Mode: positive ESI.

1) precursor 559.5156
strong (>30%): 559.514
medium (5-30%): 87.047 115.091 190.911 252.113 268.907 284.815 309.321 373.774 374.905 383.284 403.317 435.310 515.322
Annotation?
Ion formula probably C34H68N2NaO2+. This ion alone may not settle the call. Some main peaks are unassigned, so the spectrum may be mixed. Observed at 11.0 min.

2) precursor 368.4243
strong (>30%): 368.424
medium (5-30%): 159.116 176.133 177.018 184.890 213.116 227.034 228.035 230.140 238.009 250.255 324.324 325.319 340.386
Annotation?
Ion formula probably C25H54N+. A better scan would help confirm this. Some main peaks are unassigned, so the spectrum may be mixed. Observed at 13.2 min.

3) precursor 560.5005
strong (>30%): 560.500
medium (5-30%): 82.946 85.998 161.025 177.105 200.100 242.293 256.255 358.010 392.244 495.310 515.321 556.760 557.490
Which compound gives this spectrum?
Ion formula probably C34H67NNaO3+. This ion alone may not settle the call. Observed at 12.5 min.

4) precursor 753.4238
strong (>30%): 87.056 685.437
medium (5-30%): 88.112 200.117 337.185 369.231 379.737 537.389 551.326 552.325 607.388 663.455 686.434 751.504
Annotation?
Low-mass fragments fit 88.112 C5H14N+, 87.056 C3H7N2O+. Tentative formulas, best first: C36H61N6O9S+ (score 0.20, explains 91%). Observed at 13.0 min.

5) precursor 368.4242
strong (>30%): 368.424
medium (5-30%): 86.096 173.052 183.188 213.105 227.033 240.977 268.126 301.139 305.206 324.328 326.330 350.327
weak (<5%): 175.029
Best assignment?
Ion formula probably C25H54N+. A better scan would help confirm this. Observed at 12.7 min.

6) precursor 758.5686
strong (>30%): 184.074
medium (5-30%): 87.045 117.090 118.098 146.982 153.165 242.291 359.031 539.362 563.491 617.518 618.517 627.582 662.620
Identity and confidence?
Probably PC 34:2, C42H80NO8P, as [M+H]+. (p = 0.82). Observed at 10.7 min.
Annotated peaks: 87.045 C4H7O2+; 153.165 C11H21+; 184.074 C5H15NO4P+; 617.518 C39H69O5+; 627.582 C39H80O3P+

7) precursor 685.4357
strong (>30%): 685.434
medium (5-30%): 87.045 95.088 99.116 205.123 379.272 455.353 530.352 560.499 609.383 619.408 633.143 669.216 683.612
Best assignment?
Composition C42H63NaO4P+; not identified further. This ion alone may not settle the call. Observed at 12.8 min.

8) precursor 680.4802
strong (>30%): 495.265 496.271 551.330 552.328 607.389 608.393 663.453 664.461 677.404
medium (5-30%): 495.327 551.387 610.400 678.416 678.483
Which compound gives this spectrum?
Ion formula probably C42H67NO4P+. (p = 0.60). Observed at 12.9 min.
Annotated peaks: 495.265 C30H40O4P+; 551.330 C34H48O4P+; 552.328 C33H47NO4P+; 607.389 C38H56O4P+ loss of C4H11N; 610.400 C37H57NO4P+ loss of C5H10; 663.453 C42H64O4P+ loss of NH3

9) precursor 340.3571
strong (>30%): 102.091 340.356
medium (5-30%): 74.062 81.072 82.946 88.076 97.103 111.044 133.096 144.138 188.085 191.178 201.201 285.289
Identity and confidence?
Ion formula probably C22H46NO+. Observed at 10.7 min.

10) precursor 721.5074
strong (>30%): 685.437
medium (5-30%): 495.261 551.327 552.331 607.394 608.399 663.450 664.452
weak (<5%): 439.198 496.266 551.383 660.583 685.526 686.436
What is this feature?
Ion formula probably C38H74O10P+. A better scan would help confirm this. Some main peaks are unassigned, so the spectrum may be mixed. Observed at 13.1 min.

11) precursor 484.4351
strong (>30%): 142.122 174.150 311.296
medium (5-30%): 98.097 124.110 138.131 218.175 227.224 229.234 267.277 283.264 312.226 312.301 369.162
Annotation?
Ion formula probably C29H58NO4+. (p = 0.82). Observed at 11.1 min.
Annotated peaks: 98.097 C6H12N+; 142.122 C8H16NO+; 218.175 C11H24NO3+; 283.264 C18H35O2+; 311.296 C20H39O2+

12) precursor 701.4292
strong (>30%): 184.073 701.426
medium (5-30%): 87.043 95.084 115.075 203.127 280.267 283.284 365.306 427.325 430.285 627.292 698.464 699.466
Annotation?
Low-mass fragments fit 87.043 C4H7O2+. Observed at 10.9 min.

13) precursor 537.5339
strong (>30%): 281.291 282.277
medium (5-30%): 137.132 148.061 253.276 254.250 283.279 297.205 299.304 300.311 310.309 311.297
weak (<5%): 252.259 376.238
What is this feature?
Ion C34H69N2O2+, likely [M+H]+ of C34H68N2O2; structure open. A better scan would help confirm this. (p = 0.78). Observed at 10.9 min.
Annotated peaks: 137.132 C10H17+; 254.250 C16H32NO+; 282.277 C18H36NO+; 299.304 C18H39N2O+; 310.309 C20H40NO+; 311.297 C20H39O2+
Possible structures for C34H68N2O2 [M+H]+ (probability): 0.27 N-[2-(hexadecanoylamino)ethyl]hexadecanamide, CCCCCCCCCCCCCCCC(=O)NCCNC(=O)CCCCCCCCCCCCCCC; 0.73 other

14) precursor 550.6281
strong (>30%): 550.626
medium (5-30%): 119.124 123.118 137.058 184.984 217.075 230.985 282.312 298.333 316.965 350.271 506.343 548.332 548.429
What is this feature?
Ion formula probably C38H80N+. A better scan would help confirm this. Observed at 11.3 min.

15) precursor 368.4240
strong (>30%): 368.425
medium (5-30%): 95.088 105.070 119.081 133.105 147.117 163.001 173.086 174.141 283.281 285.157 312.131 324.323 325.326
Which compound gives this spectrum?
Ion formula probably C25H54N+. A better scan would help confirm this. Observed at 12.1 min.

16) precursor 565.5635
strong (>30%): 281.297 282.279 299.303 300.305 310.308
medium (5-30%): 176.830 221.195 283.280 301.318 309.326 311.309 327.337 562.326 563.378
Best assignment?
Composition C36H73N2O2+; not identified further. A better scan would help confirm this. Some main peaks are unassigned, so the spectrum may be mixed. Observed at 10.8 min.

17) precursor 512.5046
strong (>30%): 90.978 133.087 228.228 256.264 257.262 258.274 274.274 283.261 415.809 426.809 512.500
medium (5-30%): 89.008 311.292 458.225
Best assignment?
Ion formula probably C32H66NO3+. Some main peaks are unassigned, so the spectrum may be mixed. Observed at 12.9 min.

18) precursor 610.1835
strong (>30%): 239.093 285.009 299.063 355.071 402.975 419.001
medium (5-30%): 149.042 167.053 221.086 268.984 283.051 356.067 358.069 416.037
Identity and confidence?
Reads as siloxane background ion. A better scan would help confirm this. (p = 0.93). Observed at 12.5 min.

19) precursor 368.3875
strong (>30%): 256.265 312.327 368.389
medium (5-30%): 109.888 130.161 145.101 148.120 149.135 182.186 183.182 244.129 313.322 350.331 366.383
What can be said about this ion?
Ion formula probably C24H50NO+. A better scan would help confirm this. Observed at 11.1 min.

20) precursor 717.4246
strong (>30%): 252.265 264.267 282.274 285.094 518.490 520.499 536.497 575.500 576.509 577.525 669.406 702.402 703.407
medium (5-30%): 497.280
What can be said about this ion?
Unassigned. Observed at 10.8 min.

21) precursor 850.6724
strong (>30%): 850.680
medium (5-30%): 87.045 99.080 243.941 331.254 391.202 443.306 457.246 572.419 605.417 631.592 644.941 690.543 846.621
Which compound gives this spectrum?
Composition C48H93NNaO9+; not identified further. This ion alone may not settle the call. Observed at 12.3 min.

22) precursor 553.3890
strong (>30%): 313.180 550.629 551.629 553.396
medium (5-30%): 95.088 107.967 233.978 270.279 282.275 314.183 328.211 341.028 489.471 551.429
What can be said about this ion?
Ion formula probably C33H54NaO5+. A better scan would help confirm this. Some main peaks are unassigned, so the spectrum may be mixed. Observed at 10.9 min.

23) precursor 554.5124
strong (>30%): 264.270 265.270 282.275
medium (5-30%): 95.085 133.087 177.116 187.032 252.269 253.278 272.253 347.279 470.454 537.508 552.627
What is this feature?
Probably Cer 34:1;O3, C34H67NO4, as [M+H]+. (p = 0.75). Observed at 11.8 min.
Annotated peaks: 95.085 C7H11+; 252.269 C17H34N+; 264.270 C18H34N+; 470.454 C29H60NO3+ loss of C5H8O

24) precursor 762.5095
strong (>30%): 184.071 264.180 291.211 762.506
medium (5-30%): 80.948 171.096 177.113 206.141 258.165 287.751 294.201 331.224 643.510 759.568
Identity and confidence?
Ion formula probably C43H73NO8P+. A better scan would help confirm this. Observed at 11.1 min.

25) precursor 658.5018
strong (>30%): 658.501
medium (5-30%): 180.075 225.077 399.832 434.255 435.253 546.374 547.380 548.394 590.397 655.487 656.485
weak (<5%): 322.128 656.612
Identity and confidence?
Ion formula probably C38H69NNaO6+. This ion alone may not settle the call. Observed at 11.4 min.

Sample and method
Study organism: Homo sapiens
Acquired on: maXis
Preparation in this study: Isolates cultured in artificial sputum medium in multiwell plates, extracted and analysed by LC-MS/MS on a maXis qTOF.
Material: culture
Medium: artificial sputum medium
Dataset: CF Strains ASM Media
MassIVE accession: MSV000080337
